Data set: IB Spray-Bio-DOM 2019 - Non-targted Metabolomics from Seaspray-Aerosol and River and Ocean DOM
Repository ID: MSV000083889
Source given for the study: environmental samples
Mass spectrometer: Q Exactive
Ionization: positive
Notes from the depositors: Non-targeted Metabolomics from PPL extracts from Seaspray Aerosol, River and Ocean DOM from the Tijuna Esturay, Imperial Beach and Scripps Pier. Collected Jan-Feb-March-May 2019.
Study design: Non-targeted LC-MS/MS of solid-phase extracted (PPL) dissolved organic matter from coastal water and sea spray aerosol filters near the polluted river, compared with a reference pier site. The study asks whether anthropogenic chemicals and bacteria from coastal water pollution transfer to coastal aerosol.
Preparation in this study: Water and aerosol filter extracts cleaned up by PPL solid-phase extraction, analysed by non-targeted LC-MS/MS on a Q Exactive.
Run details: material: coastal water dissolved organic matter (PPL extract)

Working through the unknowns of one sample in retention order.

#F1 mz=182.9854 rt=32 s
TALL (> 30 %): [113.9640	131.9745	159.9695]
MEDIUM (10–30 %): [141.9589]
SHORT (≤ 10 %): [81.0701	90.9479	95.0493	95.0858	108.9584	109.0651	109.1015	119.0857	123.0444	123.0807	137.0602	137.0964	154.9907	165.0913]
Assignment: Likely iron adduct ion: FeC5H7N2O2+. This scan alone may not settle the call.

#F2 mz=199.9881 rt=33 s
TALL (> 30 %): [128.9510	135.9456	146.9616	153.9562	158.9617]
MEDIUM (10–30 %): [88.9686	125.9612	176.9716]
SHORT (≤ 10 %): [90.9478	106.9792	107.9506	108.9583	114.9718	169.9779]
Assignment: Likely inorganic or metal-containing ion.

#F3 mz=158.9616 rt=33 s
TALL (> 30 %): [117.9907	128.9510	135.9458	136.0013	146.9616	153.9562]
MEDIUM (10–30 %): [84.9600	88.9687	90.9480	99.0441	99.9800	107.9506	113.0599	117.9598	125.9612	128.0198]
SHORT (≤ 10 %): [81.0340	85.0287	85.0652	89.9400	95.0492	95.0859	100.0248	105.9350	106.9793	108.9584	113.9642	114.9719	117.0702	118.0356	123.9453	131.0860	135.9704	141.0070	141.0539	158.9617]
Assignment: Likely inorganic or metal-containing ion.

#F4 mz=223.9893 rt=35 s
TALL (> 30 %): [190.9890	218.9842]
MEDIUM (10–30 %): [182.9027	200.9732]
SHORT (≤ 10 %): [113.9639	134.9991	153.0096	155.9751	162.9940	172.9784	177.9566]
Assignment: Likely inorganic or metal-containing ion.

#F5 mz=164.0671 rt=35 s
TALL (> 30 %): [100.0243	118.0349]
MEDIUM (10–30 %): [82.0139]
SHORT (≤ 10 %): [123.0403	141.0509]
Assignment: Likely magnesium adduct ion: MgC6H10N3O+.

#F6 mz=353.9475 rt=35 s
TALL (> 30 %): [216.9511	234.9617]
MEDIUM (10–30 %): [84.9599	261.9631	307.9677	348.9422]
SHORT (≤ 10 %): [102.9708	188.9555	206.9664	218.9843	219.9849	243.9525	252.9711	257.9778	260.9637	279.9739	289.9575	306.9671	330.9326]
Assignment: Likely inorganic or metal-containing ion.

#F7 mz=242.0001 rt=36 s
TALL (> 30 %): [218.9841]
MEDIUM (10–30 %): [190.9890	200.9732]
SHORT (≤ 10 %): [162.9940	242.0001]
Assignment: Likely inorganic or metal-containing ion.

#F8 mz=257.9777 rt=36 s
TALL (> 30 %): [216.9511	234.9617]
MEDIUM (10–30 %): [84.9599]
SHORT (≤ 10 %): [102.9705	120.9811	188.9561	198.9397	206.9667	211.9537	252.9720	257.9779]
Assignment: Likely inorganic or metal-containing ion.

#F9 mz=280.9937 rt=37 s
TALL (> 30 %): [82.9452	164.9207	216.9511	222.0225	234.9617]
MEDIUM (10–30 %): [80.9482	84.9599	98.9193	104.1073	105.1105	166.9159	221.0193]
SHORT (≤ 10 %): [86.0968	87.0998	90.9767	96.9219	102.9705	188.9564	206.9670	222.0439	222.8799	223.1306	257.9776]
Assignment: Likely inorganic or metal-containing ion.

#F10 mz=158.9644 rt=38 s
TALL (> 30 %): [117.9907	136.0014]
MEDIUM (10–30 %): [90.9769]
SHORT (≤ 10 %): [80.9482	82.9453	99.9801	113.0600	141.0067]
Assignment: Likely inorganic or metal-containing ion. This scan alone may not settle the call.

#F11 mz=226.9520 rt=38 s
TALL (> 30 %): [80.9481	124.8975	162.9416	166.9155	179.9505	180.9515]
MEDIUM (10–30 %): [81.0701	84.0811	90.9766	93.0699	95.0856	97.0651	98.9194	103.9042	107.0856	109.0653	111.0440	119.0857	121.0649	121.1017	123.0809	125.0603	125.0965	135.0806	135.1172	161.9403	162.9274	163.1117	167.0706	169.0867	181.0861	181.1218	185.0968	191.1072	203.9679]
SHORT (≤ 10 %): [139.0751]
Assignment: Likely inorganic or metal-containing ion. This scan alone may not settle the call.

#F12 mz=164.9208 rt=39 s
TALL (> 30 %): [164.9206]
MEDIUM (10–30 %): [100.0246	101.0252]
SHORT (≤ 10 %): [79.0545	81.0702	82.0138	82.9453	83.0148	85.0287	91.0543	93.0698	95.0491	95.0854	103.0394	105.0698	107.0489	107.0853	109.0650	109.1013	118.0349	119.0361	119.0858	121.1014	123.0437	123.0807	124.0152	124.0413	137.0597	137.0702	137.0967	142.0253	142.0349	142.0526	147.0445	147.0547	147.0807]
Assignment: No annotation.

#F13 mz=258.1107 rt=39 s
TALL (> 30 %): [104.1072]
MEDIUM (10–30 %): [217.0688	258.1143]
SHORT (≤ 10 %): [86.0967	125.0001	184.0737]
Assignment: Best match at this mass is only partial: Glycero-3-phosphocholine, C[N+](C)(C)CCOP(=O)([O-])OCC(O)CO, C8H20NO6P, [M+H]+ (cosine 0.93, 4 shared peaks). Tentative formulas, best first: C8H21NO6P+ 0.34. Low-mass fragments fit 104.1072 C5H14NO+, 86.0967 C5H12N+.

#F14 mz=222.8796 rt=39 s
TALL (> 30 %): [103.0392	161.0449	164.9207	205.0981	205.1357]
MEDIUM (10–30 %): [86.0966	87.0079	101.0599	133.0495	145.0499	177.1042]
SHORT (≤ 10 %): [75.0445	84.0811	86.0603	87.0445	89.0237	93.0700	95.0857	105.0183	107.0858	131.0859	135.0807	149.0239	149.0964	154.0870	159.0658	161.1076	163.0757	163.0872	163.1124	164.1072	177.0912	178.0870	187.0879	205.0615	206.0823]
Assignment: No confident match or formula.

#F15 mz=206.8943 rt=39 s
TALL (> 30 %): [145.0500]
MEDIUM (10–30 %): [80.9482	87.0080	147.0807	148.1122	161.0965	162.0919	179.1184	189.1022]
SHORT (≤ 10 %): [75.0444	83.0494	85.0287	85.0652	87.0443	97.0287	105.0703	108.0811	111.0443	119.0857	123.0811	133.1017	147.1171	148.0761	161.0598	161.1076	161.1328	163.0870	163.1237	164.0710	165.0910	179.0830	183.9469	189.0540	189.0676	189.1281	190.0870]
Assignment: Likely salt cluster ion: CHO2Cl2Na4+. This scan alone may not settle the call.

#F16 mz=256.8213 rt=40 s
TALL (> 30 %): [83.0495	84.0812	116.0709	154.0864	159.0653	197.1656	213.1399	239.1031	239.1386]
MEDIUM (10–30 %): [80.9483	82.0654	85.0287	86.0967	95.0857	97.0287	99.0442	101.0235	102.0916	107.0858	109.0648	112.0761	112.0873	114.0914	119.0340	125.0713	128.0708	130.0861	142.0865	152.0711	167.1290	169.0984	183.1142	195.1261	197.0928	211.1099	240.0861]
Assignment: Likely inorganic or metal-containing ion. This scan alone may not settle the call.
